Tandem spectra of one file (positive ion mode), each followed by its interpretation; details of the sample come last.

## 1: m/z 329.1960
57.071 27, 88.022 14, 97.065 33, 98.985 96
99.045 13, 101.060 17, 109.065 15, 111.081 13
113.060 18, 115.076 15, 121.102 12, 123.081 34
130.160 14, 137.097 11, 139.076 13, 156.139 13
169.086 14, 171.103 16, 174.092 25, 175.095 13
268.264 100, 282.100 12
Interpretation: Tentative composition C17H29O6+. Some main peaks are unassigned, so the spectrum may be mixed. Observed at 11.5 min.

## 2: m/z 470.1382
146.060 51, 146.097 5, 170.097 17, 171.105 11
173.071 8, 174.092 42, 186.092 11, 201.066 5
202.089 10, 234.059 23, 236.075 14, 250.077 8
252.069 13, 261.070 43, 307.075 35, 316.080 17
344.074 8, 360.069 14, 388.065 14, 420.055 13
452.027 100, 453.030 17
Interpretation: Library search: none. Formula: undetermined. Small ions: 146.097 C10H12N+. Observed at 11.5 min.

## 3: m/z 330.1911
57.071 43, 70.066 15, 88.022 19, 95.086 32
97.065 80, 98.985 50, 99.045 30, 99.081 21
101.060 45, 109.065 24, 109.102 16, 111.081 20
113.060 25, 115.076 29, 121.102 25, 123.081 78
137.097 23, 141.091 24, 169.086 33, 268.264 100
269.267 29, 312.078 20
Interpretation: Likely formula C16H24O6 ([M+NH4]+, ion C16H28NO6+). Confidence 0.95. Observed at 11.5 min.
Assigned peaks: 169.086 C9H13O3+ | 141.091 C8H13O2+ | 137.097 C9H13O+ | 123.081 C8H11O+ | 121.102 C9H13+ | 115.076 C6H11O2+ | 113.060 C6H9O2+ | 111.081 C7H11O+ | 109.102 C8H13+ | 109.065 C7H9O+ | 101.060 C5H9O2+ | 99.081 C6H11O+ | 99.045 C5H7O2+ | 97.065 C6H9O+ | 95.086 C7H11+ | 57.071 C4H9+

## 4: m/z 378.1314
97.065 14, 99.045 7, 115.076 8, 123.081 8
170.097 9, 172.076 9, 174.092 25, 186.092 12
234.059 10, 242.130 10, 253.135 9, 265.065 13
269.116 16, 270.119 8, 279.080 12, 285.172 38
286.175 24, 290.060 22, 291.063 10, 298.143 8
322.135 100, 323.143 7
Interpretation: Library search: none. Formula: undetermined. Small ions: 123.081 C8H11O+, 115.076 C6H11O2+, 99.045 C5H7O2+, 97.065 C6H9O+. Observed at 11.5 min.

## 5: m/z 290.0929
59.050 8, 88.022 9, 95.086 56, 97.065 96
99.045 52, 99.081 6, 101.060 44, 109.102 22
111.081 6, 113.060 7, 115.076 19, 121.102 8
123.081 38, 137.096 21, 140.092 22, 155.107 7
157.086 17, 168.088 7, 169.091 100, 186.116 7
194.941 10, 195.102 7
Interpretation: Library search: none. Formula: undetermined. Small ions: 123.081 C8H11O+, 121.102 C9H13+, 111.081 C7H11O+, 109.102 C8H13+, 99.081 C6H11O+, 97.065 C6H9O+, 95.086 C7H11+, 59.050 C3H7O+. Observed at 11.5 min.

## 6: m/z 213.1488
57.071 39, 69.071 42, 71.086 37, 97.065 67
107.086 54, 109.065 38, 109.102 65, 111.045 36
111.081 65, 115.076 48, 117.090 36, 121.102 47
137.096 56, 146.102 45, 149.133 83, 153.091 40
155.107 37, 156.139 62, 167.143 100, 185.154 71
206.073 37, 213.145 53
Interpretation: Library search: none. Formula: undetermined. Neutral losses: CO to 185.154, CH2O2 to 167.143, CH2O2 + H2O to 149.133. Small ions: 149.133 C11H17+, 121.102 C9H13+, 115.076 C6H11O2+, 111.081 C7H11O+, 111.045 C6H7O2+, 109.102 C8H13+, 109.065 C7H9O+, 107.086 C8H11+, 97.065 C6H9O+, 71.086 C5H11+, 69.071 C5H9+, 57.071 C4H9+. Observed at 11.5 min.

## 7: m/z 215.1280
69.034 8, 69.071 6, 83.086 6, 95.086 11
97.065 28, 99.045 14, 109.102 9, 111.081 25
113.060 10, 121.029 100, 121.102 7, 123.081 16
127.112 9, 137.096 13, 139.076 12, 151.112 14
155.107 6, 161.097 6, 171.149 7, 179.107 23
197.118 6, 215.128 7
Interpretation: Likely formula C11H18O4 ([M+H]+, ion C11H19O4+). Confidence 0.96. Observed at 11.5 min.
Assigned peaks: 215.128 precursor | 197.118 C11H17O3+ (H2O lost) | 179.107 C11H15O2+ (2 H2O lost) | 161.097 C11H13O+ (3 H2O lost) | 155.107 C9H15O2+ (C2H4O2 lost) | 151.112 C10H15O+ (CH2O2 + H2O lost) | 139.076 C8H11O2+ (C3H8O2 lost) | 137.096 C9H13O+ (C2H6O3 lost) | 127.112 C8H15O+ (C3H4O3 lost) | 123.081 C8H11O+ (C3H8O3 lost) | 121.102 C9H13+ (C2H6O4 lost) | 113.060 C6H9O2+ | 111.081 C7H11O+ | 109.102 C8H13+ | 99.045 C5H7O2+ | 97.065 C6H9O+ | 95.086 C7H11+ | 83.086 C6H11+ | 69.071 C5H9+ | 69.034 C4H5O+

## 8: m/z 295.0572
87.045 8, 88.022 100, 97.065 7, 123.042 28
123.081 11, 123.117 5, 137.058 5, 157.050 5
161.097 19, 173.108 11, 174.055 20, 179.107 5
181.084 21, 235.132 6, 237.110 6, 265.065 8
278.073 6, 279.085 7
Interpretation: Tentative composition C13H15N2O2S2+. Confidence 0.57. Observed at 11.5 min.
Candidates for C13H14N2O2S2 [M+H]+, with the chance of each: CN(C)C(=S)Sc1c(O)c2ccccc2n(C)c1=O (0.13) | CN(C)C(=S)SCCN1C(=O)c2ccccc2C1=O (0.04) | other (0.83)
Assigned peaks: 174.055 C10H8NO2+ | 173.108 C11H13N2+ | 161.097 C11H13O+ | 123.081 C8H11O+ | 97.065 C6H9O+ | 88.022 C3H6NS+ | 87.045 C4H7O2+

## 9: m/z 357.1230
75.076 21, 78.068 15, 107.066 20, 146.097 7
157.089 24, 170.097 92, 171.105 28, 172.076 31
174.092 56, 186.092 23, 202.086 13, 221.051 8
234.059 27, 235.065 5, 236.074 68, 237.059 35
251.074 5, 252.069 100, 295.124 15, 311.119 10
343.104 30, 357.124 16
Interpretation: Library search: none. Ranked ion formulas (unconfirmed): C14H21N4O5S+ (82% of fragment height). Small ions: 146.097 C10H12N+. Observed at 11.5 min.

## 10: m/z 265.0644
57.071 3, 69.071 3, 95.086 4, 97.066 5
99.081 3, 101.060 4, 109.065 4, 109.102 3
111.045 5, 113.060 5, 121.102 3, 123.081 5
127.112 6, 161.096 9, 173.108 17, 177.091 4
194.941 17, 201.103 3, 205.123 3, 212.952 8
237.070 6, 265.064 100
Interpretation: Tentative composition C12H13N2O3S+. This scan alone may not settle the call. Confidence 0.80. Observed at 11.5 min.
Assigned peaks: 265.064 precursor | 237.070 C11H13N2O2S+ (CO lost) | 201.103 C12H13N2O+ (O2S lost) | 177.091 C11H13O2+ (CN2OS lost) | 173.108 C11H13N2+ (CO3S lost) | 161.096 C11H13O+ | 123.081 C8H11O+ | 121.102 C9H13+ | 113.060 C6H9O2+ | 111.045 C6H7O2+ | 109.065 C7H9O+ | 101.060 C5H9O2+ | 97.066 C6H9O+ | 69.071 C5H9+ | 57.071 C4H9+

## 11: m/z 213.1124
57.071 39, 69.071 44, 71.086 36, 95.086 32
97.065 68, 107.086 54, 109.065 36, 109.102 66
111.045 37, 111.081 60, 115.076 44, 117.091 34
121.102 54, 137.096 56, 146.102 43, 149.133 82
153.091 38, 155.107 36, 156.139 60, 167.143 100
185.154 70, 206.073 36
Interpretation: Likely formula C11H16O4 ([M+H]+, ion C11H17O4+). Confidence 0.92. Observed at 11.5 min.
Assigned peaks: 155.107 C9H15O2+ (C2H2O2 lost) | 153.091 C9H13O2+ (C2H4O2 lost) | 137.096 C9H13O+ (C2H4O3 lost) | 121.102 C9H13+ (C2H4O4 lost) | 115.076 C6H11O2+ (C5H6O2 lost) | 111.081 C7H11O+ | 111.045 C6H7O2+ | 109.102 C8H13+ | 109.065 C7H9O+ | 107.086 C8H11+ | 97.065 C6H9O+ | 95.086 C7H11+ | 71.086 C5H11+ | 69.071 C5H9+ | 57.071 C4H9+

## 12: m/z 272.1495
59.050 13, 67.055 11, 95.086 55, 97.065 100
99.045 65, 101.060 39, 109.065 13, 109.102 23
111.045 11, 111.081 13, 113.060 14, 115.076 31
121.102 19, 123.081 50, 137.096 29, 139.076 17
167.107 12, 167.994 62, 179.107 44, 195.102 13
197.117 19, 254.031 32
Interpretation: Tentative composition C13H22NO5+. Confidence 0.58. Observed at 11.5 min.
Assigned peaks: 197.117 C11H17O3+ (C2H5NO2 lost) | 195.102 C11H15O3+ (C2H7NO2 lost) | 179.107 C11H15O2+ (C2H7NO3 lost) | 167.107 C10H15O2+ | 139.076 C8H11O2+ | 137.096 C9H13O+ | 123.081 C8H11O+ | 121.102 C9H13+ | 115.076 C6H11O2+ | 113.060 C6H9O2+ | 111.081 C7H11O+ | 111.045 C6H7O2+ | 109.102 C8H13+ | 109.065 C7H9O+ | 101.060 C5H9O2+ | 99.045 C5H7O2+ | 97.065 C6H9O+ | 95.086 C7H11+ | 67.055 C5H7+ | 59.050 C3H7O+

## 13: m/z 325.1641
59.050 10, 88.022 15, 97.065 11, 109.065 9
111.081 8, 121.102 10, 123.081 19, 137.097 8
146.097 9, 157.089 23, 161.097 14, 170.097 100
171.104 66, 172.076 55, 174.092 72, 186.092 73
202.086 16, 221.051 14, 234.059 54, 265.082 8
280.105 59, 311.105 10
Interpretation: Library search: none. Formula: undetermined. Small ions: 146.097 C10H12N+, 137.097 C9H13O+, 123.081 C8H11O+, 121.102 C9H13+, 111.081 C7H11O+, 109.065 C7H9O+, 97.065 C6H9O+, 59.050 C3H7O+. Observed at 11.5 min.

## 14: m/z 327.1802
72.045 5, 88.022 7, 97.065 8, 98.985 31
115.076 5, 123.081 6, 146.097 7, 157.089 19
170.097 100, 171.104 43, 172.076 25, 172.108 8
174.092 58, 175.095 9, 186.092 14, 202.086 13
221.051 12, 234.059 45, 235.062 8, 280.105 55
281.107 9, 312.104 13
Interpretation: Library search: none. Formula: undetermined. Small ions: 146.097 C10H12N+, 123.081 C8H11O+, 115.076 C6H11O2+, 97.065 C6H9O+. Observed at 11.5 min.

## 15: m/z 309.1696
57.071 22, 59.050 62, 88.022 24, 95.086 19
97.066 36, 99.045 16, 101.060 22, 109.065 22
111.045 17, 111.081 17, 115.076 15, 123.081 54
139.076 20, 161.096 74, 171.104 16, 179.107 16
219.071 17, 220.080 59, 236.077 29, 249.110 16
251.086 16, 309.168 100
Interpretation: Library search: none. Formula: undetermined. Small ions: 123.081 C8H11O+, 115.076 C6H11O2+, 111.081 C7H11O+, 111.045 C6H7O2+, 109.065 C7H9O+, 101.060 C5H9O2+, 99.045 C5H7O2+, 97.066 C6H9O+, 95.086 C7H11+, 59.050 C3H7O+, 57.071 C4H9+. Observed at 11.5 min.

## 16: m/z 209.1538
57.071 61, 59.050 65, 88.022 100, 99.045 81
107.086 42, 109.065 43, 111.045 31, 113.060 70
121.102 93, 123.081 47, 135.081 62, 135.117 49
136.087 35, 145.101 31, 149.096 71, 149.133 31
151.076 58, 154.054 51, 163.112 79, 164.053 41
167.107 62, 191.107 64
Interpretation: Likely formula C13H20O2 ([M+H]+, ion C13H21O2+). Confidence 1.00. Observed at 11.5 min.
Candidates for C13H20O2 [M+H]+, with the chance of each: CC(=O)C=CC12OC1(C)CCCC2(C)C (0.16) | hydroxy-beta-ionone, CC(=O)C=CC1=C(C)CC(O)CC1(C)C (0.04) | other (0.80)
Assigned peaks: 167.107 C10H15O2+ (C3H6 lost) | 163.112 C11H15O+ (C2H6O lost) | 151.076 C9H11O2+ (C4H10 lost) | 149.133 C11H17+ (C2H4O2 lost) | 149.096 C10H13O+ (C3H8O lost) | 145.101 C11H13+ (C2H8O2 lost) | 135.117 C10H15+ (C3H6O2 lost) | 135.081 C9H11O+ (C4H10O lost) | 123.081 C8H11O+ (C5H10O lost) | 121.102 C9H13+ (C4H8O2 lost) | 113.060 C6H9O2+ (C7H12 lost) | 111.045 C6H7O2+ (C7H14 lost) | 109.065 C7H9O+ | 107.086 C8H11+ | 99.045 C5H7O2+ | 59.050 C3H7O+ | 57.071 C4H9+

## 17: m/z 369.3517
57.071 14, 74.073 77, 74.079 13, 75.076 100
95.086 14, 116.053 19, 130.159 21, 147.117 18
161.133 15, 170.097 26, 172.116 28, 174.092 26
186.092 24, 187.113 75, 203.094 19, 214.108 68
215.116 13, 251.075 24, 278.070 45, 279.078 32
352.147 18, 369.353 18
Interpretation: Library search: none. Formula: undetermined. Small ions: 161.133 C12H17+, 147.117 C11H15+, 130.159 C8H20N+, 95.086 C7H11+, 57.071 C4H9+. Observed at 11.5 min.

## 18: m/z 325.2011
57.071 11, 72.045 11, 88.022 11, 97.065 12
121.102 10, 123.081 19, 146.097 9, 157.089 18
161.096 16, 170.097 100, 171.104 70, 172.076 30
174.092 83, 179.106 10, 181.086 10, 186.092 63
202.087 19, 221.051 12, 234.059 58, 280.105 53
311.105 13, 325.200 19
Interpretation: Tentative composition C18H29O5+. This spectrum alone may not be enough to confirm it. Some main peaks are unassigned, so the spectrum may be mixed. Observed at 11.5 min.

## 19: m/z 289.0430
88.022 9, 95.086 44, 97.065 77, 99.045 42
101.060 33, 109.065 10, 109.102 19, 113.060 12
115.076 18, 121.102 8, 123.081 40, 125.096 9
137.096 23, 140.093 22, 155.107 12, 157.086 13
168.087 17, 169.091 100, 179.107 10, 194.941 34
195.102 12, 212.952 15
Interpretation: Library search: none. Formula: undetermined. Small ions: 109.065 C7H9O+, 99.045 C5H7O2+. Observed at 11.5 min.

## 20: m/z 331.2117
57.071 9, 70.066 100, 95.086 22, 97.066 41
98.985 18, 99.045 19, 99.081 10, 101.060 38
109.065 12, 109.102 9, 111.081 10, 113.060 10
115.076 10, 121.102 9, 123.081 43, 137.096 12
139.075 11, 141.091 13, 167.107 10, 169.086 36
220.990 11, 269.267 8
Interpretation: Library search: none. Formula: undetermined. Small ions: 123.081 C8H11O+, 121.102 C9H13+, 115.076 C6H11O2+, 113.060 C6H9O2+, 111.081 C7H11O+, 109.102 C8H13+, 109.065 C7H9O+, 101.060 C5H9O2+, 99.081 C6H11O+, 99.045 C5H7O2+, 97.066 C6H9O+, 95.086 C7H11+, 70.066 C4H8N+, 57.071 C4H9+. Often a marker: 70.066 (proline immonium); isomers are possible. Observed at 11.5 min.

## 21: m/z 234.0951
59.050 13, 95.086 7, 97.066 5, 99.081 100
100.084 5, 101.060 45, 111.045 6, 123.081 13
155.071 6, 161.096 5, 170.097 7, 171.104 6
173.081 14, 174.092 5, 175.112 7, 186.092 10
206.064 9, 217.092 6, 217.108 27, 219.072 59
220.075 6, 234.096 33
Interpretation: Tentative composition C13H16NOS+. This spectrum alone may not be enough to confirm it. Confidence 0.70. Observed at 11.5 min.
Assigned peaks: 234.096 precursor | 219.072 C12H13NOS+• | 206.064 C11H12NOS+ (C2H4 lost) | 186.092 C12H12NO+ (CH4S lost) | 175.112 C12H15O+ (CHNS lost) | 161.096 C11H13O+ (C2H3NS lost) | 123.081 C8H11O+ | 99.081 C6H11O+ | 97.066 C6H9O+ | 95.086 C7H11+ | 59.050 C3H7O+

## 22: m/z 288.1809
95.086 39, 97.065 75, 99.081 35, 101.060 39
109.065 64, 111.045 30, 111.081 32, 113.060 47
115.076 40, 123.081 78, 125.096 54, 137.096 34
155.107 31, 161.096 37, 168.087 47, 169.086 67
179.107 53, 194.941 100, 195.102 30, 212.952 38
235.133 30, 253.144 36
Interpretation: Tentative composition C14H26NO5+. Confidence 0.78. Observed at 11.5 min.
Assigned peaks: 253.144 C14H21O4+ (H2O + NH3 lost) | 235.133 C14H19O3+ (2 H2O + NH3 lost) | 195.102 C11H15O3+ (C3H11NO2 lost) | 179.107 C11H15O2+ | 169.086 C9H13O3+ | 168.087 C5H14NO5+ | 161.096 C11H13O+ | 155.107 C9H15O2+ | 137.096 C9H13O+ | 125.096 C8H13O+ | 123.081 C8H11O+ | 115.076 C6H11O2+ | 113.060 C6H9O2+ | 111.081 C7H11O+ | 111.045 C6H7O2+ | 109.065 C7H9O+ | 101.060 C5H9O2+ | 99.081 C6H11O+ | 97.065 C6H9O+ | 95.086 C7H11+

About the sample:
Source given for the study: environmental samples
Sample: material: fracking fluid; method: amino acid targeted analysis
Data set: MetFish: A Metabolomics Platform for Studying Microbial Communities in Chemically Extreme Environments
